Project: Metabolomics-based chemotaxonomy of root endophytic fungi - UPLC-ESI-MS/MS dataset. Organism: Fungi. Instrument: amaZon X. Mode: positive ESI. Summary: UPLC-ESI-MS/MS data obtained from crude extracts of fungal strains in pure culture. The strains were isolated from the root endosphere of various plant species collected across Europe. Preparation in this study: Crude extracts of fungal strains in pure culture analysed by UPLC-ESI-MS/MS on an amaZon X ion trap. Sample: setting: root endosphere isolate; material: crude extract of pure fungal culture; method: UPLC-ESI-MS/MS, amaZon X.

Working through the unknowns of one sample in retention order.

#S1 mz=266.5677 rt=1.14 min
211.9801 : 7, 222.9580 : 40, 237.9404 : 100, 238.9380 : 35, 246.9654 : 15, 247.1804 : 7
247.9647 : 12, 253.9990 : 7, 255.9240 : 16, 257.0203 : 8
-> Reads as inorganic or metal-containing ion. Estimated probability 0.65.

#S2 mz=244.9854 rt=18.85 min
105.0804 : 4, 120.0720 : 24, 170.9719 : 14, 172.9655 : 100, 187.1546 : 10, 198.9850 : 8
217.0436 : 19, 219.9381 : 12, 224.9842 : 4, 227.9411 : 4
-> Reads as inorganic or metal-containing ion. Estimated probability 0.65.
